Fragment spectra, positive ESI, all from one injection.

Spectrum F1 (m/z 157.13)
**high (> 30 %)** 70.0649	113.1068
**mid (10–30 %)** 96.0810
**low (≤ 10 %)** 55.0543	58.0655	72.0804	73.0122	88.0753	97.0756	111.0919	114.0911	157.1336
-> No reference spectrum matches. No formula scored well. Low-mass fragments fit 113.1068 C6H13N2+. Eluted at 5.0 min.

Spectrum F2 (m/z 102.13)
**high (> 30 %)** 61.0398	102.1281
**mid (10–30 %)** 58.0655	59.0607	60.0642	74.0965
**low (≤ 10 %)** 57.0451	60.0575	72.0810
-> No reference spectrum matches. No formula scored well. Low-mass fragments fit 58.0655 C3H8N+. Eluted at 5.0 min.

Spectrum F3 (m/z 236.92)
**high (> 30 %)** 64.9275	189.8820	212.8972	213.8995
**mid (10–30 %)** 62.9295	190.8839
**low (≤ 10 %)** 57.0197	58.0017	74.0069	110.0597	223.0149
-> Reads as inorganic or metal-containing ion. Eluted at 5.0 min.

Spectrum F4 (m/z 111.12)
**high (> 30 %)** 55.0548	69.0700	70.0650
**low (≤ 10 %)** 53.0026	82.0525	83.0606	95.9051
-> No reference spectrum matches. No formula scored well. Eluted at 5.0 min.

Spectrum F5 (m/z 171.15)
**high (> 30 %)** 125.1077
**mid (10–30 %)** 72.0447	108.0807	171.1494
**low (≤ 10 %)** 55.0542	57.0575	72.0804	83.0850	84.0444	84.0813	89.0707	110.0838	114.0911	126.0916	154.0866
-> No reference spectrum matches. No formula scored well. Low-mass fragments fit 125.1077 C7H13N2+, 89.0707 C3H9N2O+, 84.0813 C5H10N+, 72.0447 C3H6NO+, 55.0542 C4H7+. Eluted at 5.0 min.

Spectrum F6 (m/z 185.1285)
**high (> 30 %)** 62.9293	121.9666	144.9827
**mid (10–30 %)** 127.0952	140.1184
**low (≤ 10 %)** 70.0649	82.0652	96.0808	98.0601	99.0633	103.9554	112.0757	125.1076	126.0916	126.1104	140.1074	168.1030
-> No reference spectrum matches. No formula scored well. Low-mass fragments fit 140.1184 C7H14N3+, 125.1076 C7H13N2+, 98.0601 C5H8NO+, 82.0652 C5H8N+. Eluted at 5.0 min.

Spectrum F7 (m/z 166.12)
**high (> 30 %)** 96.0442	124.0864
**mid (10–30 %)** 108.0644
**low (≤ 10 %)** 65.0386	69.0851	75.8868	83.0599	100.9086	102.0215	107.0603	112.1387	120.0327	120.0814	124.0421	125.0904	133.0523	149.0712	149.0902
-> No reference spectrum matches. No formula scored well. Low-mass fragments fit 124.0864 C6H10N3+, 107.0603 C6H7N2+. Eluted at 5.0 min.

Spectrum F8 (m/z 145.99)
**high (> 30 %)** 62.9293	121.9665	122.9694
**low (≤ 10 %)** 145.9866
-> Reads as inorganic or metal-containing ion. Eluted at 5.0 min.

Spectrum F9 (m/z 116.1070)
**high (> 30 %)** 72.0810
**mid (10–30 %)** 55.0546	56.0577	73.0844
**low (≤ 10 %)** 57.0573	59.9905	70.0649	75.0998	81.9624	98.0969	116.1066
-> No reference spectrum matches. No formula scored well. Low-mass fragments fit 72.0810 C4H10N+, 55.0546 C4H7+. Eluted at 5.0 min.

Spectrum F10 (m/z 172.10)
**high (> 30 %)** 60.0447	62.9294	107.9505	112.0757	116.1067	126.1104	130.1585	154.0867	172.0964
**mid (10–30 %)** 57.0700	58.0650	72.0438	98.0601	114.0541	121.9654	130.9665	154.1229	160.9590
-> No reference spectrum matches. No formula scored well. Eluted at 5.0 min.

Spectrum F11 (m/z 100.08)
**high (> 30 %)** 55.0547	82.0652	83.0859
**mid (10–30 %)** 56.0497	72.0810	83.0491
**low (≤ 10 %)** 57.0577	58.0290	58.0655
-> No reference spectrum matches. No formula scored well. Eluted at 5.0 min.

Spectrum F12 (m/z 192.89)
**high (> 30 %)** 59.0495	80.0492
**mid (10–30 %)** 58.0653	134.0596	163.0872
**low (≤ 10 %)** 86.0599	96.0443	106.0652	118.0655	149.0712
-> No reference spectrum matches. No formula scored well. Eluted at 5.0 min.

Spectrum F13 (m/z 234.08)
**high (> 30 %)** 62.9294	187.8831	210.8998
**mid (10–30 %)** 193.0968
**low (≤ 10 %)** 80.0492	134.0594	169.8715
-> Reads as inorganic or metal-containing ion. Eluted at 5.0 min.

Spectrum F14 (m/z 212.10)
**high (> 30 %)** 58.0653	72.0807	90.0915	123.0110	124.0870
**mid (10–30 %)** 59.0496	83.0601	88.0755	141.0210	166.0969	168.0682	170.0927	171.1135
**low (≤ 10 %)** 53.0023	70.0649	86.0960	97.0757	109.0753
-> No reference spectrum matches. No formula scored well. Low-mass fragments fit 170.0927 C7H12N3O2+, 90.0915 C4H12NO+, 88.0755 C4H10NO+, 83.0601 C4H7N2+, 72.0807 C4H10N+, 70.0649 C4H8N+, 59.0496 C3H7O+, 58.0653 C3H8N+. Eluted at 5.1 min.

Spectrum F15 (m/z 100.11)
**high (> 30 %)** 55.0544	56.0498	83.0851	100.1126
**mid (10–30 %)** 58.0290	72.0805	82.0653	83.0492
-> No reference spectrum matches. No formula scored well. Low-mass fragments fit 83.0851 C6H11+, 72.0805 C4H10N+. Eluted at 5.1 min.

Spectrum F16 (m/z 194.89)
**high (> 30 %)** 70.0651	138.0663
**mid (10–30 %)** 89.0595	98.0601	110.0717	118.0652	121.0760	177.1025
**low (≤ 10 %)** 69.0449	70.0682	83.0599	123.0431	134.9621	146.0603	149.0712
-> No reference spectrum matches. No formula scored well. Eluted at 5.1 min.

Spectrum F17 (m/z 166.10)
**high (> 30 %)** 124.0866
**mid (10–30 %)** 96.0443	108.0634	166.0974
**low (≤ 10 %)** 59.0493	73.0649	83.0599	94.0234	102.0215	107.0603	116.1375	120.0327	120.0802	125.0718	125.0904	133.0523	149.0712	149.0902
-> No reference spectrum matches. No formula scored well. Eluted at 5.1 min.

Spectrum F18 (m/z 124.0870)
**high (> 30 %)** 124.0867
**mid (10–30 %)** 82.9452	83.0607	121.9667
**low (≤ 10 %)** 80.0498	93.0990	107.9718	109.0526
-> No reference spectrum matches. No formula scored well. Low-mass fragments fit 83.0607 C4H7N2+, 80.0498 C5H6N+. Eluted at 5.2 min.

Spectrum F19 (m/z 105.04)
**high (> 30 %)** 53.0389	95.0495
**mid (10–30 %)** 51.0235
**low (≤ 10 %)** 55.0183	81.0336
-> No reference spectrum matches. No formula scored well. Eluted at 5.2 min.

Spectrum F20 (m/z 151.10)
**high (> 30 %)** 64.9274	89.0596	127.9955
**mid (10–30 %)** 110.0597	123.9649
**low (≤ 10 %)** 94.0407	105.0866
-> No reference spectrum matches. No formula scored well. Low-mass fragments fit 110.0597 C6H8NO+. Eluted at 5.2 min.

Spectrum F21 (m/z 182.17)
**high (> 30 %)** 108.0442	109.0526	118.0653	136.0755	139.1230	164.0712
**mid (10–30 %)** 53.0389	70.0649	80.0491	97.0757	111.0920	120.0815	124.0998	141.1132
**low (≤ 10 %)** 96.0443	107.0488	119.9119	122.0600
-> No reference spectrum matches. No formula scored well. Eluted at 5.2 min.

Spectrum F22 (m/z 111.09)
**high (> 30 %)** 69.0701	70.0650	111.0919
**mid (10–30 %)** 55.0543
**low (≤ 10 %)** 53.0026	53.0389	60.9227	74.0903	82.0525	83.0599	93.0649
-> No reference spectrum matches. No formula scored well. Low-mass fragments fit 83.0599 C4H7N2+, 70.0650 C4H8N+, 69.0701 C5H9+, 55.0543 C4H7+. Commonly read as 70.0650 (proline immonium), though other structures fit. Eluted at 5.2 min.

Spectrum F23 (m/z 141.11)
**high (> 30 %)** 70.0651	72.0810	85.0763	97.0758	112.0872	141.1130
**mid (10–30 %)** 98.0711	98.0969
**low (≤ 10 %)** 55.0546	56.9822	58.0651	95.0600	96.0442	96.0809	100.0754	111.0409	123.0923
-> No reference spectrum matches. No formula scored well. Low-mass fragments fit 72.0810 C4H10N+, 58.0651 C3H8N+. Eluted at 5.2 min.

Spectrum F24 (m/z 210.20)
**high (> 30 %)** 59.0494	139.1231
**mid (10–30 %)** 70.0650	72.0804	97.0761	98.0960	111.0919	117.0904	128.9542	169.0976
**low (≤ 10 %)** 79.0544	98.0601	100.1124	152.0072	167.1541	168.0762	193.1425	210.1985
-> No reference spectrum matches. No formula scored well. Eluted at 5.3 min.

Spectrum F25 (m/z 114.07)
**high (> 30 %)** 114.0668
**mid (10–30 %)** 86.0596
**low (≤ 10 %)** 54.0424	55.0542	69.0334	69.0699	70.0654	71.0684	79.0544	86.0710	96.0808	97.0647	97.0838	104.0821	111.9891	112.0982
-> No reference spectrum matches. No formula scored well. Eluted at 5.3 min.

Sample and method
Source: Homo sapiens
Acquired on: Q Exactive
Study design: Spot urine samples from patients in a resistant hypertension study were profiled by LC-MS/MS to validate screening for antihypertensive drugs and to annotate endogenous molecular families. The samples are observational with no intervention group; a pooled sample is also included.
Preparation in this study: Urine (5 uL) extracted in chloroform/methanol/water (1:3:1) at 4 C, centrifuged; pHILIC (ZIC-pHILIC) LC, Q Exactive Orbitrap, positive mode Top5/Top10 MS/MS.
Clinical group: resistant hypertension patients
Extract: chloroform/methanol/water (1:3:1)
Smoking: Smoker
Material: urine
Method: pHILIC, Q Exactive, positive mode MS/MS
Study: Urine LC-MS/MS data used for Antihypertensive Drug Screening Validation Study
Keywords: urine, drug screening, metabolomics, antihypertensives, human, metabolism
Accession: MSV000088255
